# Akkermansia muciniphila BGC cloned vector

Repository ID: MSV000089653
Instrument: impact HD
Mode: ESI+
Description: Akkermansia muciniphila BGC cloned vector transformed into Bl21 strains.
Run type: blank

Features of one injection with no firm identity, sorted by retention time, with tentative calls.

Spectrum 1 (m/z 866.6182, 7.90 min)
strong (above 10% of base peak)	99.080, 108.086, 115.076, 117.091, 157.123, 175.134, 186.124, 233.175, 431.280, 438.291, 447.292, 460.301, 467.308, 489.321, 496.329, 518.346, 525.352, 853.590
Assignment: No formula scored well. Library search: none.

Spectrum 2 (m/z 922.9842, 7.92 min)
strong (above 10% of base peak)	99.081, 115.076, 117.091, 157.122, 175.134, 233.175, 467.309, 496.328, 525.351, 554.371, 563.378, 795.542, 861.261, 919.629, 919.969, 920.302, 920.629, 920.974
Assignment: Low-mass fragments fit 115.076 C6H11O2+, 99.081 C6H11O+. No formula scored well. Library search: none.

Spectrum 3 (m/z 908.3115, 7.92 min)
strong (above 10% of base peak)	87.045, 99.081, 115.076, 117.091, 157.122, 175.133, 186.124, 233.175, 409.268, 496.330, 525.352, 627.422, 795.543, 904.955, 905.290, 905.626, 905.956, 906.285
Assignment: Low-mass fragments fit 115.076 C6H11O2+, 87.045 C4H7O2+. No formula scored well. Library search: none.

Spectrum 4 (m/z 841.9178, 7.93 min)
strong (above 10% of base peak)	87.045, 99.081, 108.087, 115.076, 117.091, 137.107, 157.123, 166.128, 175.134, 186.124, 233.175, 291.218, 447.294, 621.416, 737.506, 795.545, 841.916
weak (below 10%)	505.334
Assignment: Low-mass fragments fit 137.107 C8H13N2+, 117.091 C6H13O2+, 99.081 C6H11O+. No formula scored well. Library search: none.

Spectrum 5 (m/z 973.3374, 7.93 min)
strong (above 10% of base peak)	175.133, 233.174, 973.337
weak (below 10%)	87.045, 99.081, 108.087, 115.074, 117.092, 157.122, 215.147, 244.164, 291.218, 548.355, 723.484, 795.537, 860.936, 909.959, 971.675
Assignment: Low-mass fragments fit 117.092 C6H13O2+, 99.081 C6H11O+. No formula scored well. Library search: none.

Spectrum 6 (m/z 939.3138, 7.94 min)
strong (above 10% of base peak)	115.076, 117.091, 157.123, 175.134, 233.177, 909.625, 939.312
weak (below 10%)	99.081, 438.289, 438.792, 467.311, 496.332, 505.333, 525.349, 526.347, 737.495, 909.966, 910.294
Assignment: Low-mass fragments fit 115.076 C6H11O2+, 99.081 C6H11O+. No formula scored well. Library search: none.

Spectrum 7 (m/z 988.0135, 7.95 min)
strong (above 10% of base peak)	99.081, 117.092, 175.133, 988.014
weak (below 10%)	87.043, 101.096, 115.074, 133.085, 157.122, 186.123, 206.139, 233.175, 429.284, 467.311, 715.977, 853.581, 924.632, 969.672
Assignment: Low-mass fragments fit 117.092 C6H13O2+, 99.081 C6H11O+. No formula scored well. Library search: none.

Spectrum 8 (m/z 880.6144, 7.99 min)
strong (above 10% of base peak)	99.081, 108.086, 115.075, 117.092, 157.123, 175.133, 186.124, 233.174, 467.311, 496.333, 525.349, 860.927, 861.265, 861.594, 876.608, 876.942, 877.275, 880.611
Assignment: Low-mass fragments fit 117.092 C6H13O2+. No formula scored well. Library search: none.

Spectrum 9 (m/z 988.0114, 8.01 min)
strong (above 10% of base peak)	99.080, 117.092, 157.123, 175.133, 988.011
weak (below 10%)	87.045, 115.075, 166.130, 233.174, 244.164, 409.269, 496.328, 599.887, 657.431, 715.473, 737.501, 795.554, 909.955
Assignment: Low-mass fragments fit 117.092 C6H13O2+, 87.045 C4H7O2+. No formula scored well. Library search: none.

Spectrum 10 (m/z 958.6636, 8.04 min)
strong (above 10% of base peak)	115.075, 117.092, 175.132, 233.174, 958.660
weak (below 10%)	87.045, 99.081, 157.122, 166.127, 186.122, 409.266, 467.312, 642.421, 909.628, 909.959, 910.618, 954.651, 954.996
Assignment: Low-mass fragments fit 117.092 C6H13O2+, 99.081 C6H11O+, 87.045 C4H7O2+. No formula scored well. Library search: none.

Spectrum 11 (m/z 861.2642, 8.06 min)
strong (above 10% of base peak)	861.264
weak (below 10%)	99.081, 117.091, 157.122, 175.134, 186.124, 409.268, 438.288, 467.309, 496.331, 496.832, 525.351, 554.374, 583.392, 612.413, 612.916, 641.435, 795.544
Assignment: Low-mass fragments fit 99.081 C6H11O+. No formula scored well. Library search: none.

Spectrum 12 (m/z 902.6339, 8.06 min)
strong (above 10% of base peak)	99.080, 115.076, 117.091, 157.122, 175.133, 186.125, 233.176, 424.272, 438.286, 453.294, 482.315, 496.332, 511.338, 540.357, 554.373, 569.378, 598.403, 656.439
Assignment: Low-mass fragments fit 115.076 C6H11O2+. No formula scored well. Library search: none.

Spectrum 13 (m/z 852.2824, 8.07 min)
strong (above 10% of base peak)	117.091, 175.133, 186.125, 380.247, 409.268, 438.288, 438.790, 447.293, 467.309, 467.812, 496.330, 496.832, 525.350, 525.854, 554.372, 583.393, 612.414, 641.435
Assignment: No formula scored well. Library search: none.

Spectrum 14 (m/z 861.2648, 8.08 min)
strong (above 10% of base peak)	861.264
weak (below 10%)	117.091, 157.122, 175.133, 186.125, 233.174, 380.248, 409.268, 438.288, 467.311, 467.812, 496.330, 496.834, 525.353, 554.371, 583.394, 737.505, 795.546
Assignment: No formula scored well. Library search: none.

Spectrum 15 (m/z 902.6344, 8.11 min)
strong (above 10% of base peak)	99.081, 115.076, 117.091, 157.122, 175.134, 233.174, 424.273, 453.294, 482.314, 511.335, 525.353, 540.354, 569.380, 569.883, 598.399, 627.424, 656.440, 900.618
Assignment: Low-mass fragments fit 115.076 C6H11O2+. No formula scored well. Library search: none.

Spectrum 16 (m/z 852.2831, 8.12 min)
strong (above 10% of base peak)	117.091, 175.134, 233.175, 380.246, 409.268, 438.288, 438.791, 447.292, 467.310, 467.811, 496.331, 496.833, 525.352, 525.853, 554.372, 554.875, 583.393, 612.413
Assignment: Low-mass fragments fit 117.091 C6H13O2+. No formula scored well. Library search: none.

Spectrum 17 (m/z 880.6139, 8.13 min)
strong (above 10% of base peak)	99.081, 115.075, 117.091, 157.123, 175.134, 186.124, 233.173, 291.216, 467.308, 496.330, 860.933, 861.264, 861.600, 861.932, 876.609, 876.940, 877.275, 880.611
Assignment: Low-mass fragments fit 99.081 C6H11O+. No formula scored well. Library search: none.

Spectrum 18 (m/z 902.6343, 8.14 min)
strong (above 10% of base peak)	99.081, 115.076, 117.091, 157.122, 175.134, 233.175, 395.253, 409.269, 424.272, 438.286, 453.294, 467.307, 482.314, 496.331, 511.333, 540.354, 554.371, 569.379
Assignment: Low-mass fragments fit 117.091 C6H13O2+, 99.081 C6H11O+. No formula scored well. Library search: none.

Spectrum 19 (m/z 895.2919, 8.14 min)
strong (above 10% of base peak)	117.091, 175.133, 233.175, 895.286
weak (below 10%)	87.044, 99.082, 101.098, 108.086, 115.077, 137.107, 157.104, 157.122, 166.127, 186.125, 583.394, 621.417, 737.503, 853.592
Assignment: Low-mass fragments fit 99.082 C6H11O+, 87.044 C4H7O2+. No formula scored well. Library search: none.

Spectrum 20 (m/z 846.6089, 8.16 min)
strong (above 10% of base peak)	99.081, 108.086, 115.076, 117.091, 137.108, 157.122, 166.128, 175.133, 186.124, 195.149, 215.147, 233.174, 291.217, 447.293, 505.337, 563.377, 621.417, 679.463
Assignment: Low-mass fragments fit 137.108 C8H13N2+, 115.076 C6H11O2+, 99.081 C6H11O+. No formula scored well. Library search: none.

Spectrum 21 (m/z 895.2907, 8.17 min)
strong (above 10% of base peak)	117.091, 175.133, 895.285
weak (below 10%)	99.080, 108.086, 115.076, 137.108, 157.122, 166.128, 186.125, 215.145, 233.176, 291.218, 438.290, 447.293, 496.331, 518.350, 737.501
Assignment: Low-mass fragments fit 137.108 C8H13N2+, 115.076 C6H11O2+. No formula scored well. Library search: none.

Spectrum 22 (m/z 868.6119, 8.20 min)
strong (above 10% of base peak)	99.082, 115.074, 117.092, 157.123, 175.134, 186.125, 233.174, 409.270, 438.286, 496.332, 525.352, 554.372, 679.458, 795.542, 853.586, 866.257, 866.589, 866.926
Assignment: Low-mass fragments fit 117.092 C6H13O2+, 99.082 C6H11O+. No formula scored well. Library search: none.

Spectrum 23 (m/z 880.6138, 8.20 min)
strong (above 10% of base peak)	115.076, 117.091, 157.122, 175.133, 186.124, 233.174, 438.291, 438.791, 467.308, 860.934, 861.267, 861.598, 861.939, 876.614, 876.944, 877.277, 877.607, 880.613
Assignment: No formula scored well. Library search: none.

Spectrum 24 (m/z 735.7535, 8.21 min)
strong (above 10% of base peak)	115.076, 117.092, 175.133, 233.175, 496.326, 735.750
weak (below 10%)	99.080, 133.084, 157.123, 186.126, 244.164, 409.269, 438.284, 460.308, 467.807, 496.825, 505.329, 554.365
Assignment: Low-mass fragments fit 117.092 C6H13O2+, 115.076 C6H11O2+. No formula scored well. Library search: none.

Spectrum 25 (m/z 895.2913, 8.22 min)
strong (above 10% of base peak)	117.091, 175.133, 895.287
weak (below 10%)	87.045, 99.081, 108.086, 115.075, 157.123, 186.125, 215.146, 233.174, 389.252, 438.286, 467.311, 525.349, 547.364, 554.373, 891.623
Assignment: Low-mass fragments fit 99.081 C6H11O+, 87.045 C4H7O2+. No formula scored well. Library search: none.
